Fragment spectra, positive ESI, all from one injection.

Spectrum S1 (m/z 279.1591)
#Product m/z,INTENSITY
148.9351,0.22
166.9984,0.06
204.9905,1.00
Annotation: Ion formula probably C16H23O4+. Some main peaks are unassigned, so the spectrum may be mixed. It comes off at 701 s.

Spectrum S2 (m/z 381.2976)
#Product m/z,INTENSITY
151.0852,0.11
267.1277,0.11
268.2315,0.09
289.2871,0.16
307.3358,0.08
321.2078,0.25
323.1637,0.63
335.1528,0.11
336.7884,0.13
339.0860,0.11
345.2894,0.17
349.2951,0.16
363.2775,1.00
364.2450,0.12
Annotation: Ion formula probably C21H42NaO4+. A better scan would help confirm this. Some main peaks are unassigned, so the spectrum may be mixed. It comes off at 702 s.

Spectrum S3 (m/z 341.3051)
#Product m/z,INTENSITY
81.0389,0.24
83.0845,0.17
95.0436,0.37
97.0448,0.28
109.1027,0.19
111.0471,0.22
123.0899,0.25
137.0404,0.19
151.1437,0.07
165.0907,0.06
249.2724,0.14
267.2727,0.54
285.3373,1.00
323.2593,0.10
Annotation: Ion formula probably C21H41O3+. A better scan would help confirm this. Some main peaks are unassigned, so the spectrum may be mixed. It comes off at 703 s.

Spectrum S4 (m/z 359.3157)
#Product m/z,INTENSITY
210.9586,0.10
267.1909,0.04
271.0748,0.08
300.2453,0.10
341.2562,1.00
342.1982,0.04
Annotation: Ion formula probably C21H43O4+. A better scan would help confirm this. Some main peaks are unassigned, so the spectrum may be mixed. It comes off at 704 s.

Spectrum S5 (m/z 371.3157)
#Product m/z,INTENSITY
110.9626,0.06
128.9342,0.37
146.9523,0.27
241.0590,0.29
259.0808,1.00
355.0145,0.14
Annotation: The ion is C22H43O4+. A better scan would help confirm this. Some main peaks are unassigned, so the spectrum may be mixed. It comes off at 719 s.

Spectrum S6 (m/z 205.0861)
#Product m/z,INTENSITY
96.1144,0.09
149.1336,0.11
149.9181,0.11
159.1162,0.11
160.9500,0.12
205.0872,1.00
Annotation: Ion formula probably C12H13O3+. A better scan would help confirm this. It comes off at 725 s.

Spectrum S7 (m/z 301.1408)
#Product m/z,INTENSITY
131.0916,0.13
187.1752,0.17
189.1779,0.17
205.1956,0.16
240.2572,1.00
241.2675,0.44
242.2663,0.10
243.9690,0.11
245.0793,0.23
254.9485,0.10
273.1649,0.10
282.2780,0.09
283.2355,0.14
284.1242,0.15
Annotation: Ion formula probably C16H22NaO4+. Some main peaks are unassigned, so the spectrum may be mixed. It comes off at 732 s.

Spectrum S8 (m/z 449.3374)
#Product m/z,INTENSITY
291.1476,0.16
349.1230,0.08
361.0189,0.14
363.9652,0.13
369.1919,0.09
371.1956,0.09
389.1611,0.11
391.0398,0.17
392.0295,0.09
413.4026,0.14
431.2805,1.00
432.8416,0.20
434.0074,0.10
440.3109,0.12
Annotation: Ion formula probably C26H45N2O4+. A better scan would help confirm this. Some main peaks are unassigned, so the spectrum may be mixed. It comes off at 734 s.

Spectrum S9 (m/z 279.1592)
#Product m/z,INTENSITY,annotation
149.0235,1.00,C8H5O3+
Annotation: Tentatively Dibutyl phthalate, CCCCOC(=O)c1ccccc1C(=O)OCCCC or a related isomer (C16H22O4, [M+H]+). It comes off at 736 s.
Possible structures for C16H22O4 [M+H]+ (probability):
  Dibutyl phthalate, CCCCOC(=O)c1ccccc1C(=O)OCCCC: 52%
  Diisobutyl phthalate, CC(C)COC(=O)c1ccccc1C(=O)OCC(C)C: 7%
  MEHP, CCCCC(CC)COC(=O)c1ccccc1C(=O)O: 5%
  none of these: 36%

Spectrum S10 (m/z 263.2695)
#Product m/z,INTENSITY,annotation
104.9922,0.30,
132.1384,1.00,C7H18NO+
Annotation: Ion formula probably C14H35N2O2+. A better scan would help confirm this. It comes off at 738 s.

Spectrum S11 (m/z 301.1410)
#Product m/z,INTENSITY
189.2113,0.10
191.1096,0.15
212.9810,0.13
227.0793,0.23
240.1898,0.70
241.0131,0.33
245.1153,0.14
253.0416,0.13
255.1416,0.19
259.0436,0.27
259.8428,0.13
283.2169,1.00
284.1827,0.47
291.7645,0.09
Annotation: Ion formula probably C16H22NaO4+. A better scan would help confirm this. Some main peaks are unassigned, so the spectrum may be mixed. It comes off at 755 s.

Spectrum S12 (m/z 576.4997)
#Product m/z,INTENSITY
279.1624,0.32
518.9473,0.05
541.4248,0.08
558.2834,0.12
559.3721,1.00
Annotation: Ion formula probably C36H66NO4+. A better scan would help confirm this. Some main peaks are unassigned, so the spectrum may be mixed. It comes off at 757 s.

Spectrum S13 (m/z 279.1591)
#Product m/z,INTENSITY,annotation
137.1321,0.04,C10H17+
149.0234,1.00,C8H5O3+
Annotation: Tentatively Dibutyl phthalate, CCCCOC(=O)c1ccccc1C(=O)OCCCC or a related isomer (C16H22O4, [M+H]+). It comes off at 760 s.
Possible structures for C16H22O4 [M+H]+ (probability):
  Dibutyl phthalate, CCCCOC(=O)c1ccccc1C(=O)OCCCC: 51%
  Diisobutyl phthalate, CC(C)COC(=O)c1ccccc1C(=O)OCC(C)C: 7%
  MEHP, CCCCC(CC)COC(=O)c1ccccc1C(=O)O: 5%
  none of these: 37%

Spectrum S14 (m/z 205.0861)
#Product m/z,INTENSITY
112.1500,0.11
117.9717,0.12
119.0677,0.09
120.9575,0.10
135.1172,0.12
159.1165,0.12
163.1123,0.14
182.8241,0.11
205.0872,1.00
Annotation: Ion formula probably C12H13O3+. A better scan would help confirm this. It comes off at 761 s.

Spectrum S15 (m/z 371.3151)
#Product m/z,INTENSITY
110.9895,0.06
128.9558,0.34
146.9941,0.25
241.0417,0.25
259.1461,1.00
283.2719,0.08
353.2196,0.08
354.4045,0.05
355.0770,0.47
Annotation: The ion is C22H43O4+. A better scan would help confirm this. Some main peaks are unassigned, so the spectrum may be mixed. It comes off at 771 s.

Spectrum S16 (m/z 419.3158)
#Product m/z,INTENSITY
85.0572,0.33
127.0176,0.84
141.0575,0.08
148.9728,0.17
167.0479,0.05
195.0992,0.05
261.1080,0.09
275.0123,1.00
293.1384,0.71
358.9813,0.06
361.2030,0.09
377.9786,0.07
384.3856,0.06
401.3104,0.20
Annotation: Ion formula probably C26H43O4+. Some main peaks are unassigned, so the spectrum may be mixed. It comes off at 781 s.

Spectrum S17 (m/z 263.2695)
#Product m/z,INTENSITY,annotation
104.9922,0.30,
132.1384,1.00,C7H18NO+
Annotation: Ion formula probably C14H35N2O2+. A better scan would help confirm this. It comes off at 788 s.

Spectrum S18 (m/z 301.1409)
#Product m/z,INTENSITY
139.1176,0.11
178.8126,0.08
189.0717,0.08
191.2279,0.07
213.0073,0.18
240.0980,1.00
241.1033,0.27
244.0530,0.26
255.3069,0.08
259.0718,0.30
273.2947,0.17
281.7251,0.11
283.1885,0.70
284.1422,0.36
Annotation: The ion is C16H22NaO4+. Another ion of the same compound would help confirm this. Some main peaks are unassigned, so the spectrum may be mixed. It comes off at 792 s.

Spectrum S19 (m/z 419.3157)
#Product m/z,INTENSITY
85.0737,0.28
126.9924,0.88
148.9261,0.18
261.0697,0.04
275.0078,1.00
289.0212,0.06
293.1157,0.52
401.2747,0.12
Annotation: The ion is C26H43O4+. A better scan would help confirm this. Some main peaks are unassigned, so the spectrum may be mixed. It comes off at 804 s.

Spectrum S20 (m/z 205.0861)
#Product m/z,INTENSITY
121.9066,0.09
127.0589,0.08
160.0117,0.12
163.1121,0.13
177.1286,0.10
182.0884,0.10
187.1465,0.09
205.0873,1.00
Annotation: The ion is C12H13O3+. A better scan would help confirm this. It comes off at 810 s.

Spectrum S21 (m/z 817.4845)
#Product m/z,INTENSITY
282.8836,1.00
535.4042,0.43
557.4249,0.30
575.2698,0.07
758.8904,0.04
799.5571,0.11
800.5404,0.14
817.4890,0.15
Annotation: The ion is C40H75NaO13P+. A better scan would help confirm this. Some main peaks are unassigned, so the spectrum may be mixed. It comes off at 814 s.

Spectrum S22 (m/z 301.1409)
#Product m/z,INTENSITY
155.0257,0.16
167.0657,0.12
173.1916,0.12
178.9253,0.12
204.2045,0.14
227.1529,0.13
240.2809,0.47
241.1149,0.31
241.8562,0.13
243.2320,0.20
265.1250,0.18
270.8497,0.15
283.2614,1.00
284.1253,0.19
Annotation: Ion formula probably C16H22NaO4+. A better scan would help confirm this. Some main peaks are unassigned, so the spectrum may be mixed. It comes off at 820 s.

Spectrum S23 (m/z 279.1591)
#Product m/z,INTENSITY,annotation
149.0235,1.00,C8H5O3+
Annotation: Tentatively Dibutyl phthalate, CCCCOC(=O)c1ccccc1C(=O)OCCCC or a related isomer (C16H22O4, [M+H]+). It comes off at 822 s.
Possible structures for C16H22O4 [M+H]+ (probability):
  Dibutyl phthalate, CCCCOC(=O)c1ccccc1C(=O)OCCCC: 52%
  Diisobutyl phthalate, CC(C)COC(=O)c1ccccc1C(=O)OCC(C)C: 7%
  MEHP, CCCCC(CC)COC(=O)c1ccccc1C(=O)O: 5%
  none of these: 36%

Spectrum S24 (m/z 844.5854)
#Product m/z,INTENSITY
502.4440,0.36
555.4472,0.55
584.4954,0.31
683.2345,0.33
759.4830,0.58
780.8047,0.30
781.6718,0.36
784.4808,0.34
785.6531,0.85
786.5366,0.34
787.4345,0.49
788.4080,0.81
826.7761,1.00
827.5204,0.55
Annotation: Ion formula probably C49H83NO8P+. A better scan would help confirm this. Some main peaks are unassigned, so the spectrum may be mixed. It comes off at 839 s.

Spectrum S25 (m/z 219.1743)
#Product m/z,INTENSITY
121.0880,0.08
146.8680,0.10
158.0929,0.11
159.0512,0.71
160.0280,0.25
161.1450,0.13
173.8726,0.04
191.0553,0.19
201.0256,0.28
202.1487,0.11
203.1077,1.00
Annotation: Ion formula probably C15H23O+. A better scan would help confirm this. Some main peaks are unassigned, so the spectrum may be mixed. It comes off at 840 s.

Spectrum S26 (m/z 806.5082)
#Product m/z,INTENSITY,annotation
152.0069,0.06,C3H3N3NaO3+
184.0738,0.01,C10H11NNaO+
219.1747,0.05,C15H23O+
241.1568,0.05,C15H22NaO+
370.1740,0.23,C18H25N3NaO4+
588.3410,0.17,
806.5088,1.00,C48H69N3NaO6+ precursor
Annotation: Tentatively CC(C)Cc1cc(Cn2c(=O)n(Cc3cc(CC(C)C)c(O)c(C(C)(C)C)c3)c(=O)n(Cc3cc(CC(C)C)c(O)c(C(C)(C)C)c3)c2=O)cc(C(C)(C)C)c1O or a related isomer (C48H69N3O6, [M+Na]+). Class: Benzene and substituted derivatives. It comes off at 840 s.
Possible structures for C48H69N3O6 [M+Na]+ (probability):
  Irganox 3114, CC(C)(C)c1cc(Cn2c(=O)n(Cc3cc(C(C)(C)C)c(O)c(C(C)(C)C)c3)c(=O)n(Cc3cc(C(C)(C)C)c(O)c(C(C)(C)C)c3)c2=O)cc(C(C)(C)C)c1O: 30%
  CC(C)Cc1cc(Cn2c(=O)n(Cc3cc(CC(C)C)c(O)c(C(C)(C)C)c3)c(=O)n(Cc3cc(CC(C)C)c(O)c(C(C)(C)C)c3)c2=O)cc(C(C)(C)C)c1O: 3%
  none of these: 67%

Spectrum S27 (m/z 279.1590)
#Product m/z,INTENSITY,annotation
149.0235,1.00,C8H5O3+
Annotation: C16H23O4+; most likely C16H22O4 as [M+H]+. No structure assigned. Class: Benzene and substituted derivatives. It comes off at 845 s.
Possible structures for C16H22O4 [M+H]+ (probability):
  Dibutyl phthalate, CCCCOC(=O)c1ccccc1C(=O)OCCCC: 30%
  Octyl hydrogen phthalate, CCCCCCCCOC(=O)c1ccccc1C(=O)O: 8%
  Diisobutyl phthalate, CC(C)COC(=O)c1ccccc1C(=O)OCC(C)C: 7%
  none of these: 55%

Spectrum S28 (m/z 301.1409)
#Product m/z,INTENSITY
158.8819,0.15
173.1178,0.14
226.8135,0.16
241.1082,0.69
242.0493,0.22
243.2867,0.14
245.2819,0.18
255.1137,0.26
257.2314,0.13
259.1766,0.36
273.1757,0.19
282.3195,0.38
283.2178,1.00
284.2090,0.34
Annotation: The ion is C16H22NaO4+. Another ion of the same compound would help confirm this. Some main peaks are unassigned, so the spectrum may be mixed. It comes off at 858 s.

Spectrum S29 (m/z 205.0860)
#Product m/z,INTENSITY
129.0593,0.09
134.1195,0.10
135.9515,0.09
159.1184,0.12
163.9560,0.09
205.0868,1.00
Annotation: Ion formula probably C12H13O3+. A better scan would help confirm this. It comes off at 862 s.

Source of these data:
Source: Homo sapiens
Mass spectrometer: LTQ Velos ETD
Clinical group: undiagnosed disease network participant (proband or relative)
Method: LC-MS/MS lipidomics positive mode
Material: blood plasma
Title: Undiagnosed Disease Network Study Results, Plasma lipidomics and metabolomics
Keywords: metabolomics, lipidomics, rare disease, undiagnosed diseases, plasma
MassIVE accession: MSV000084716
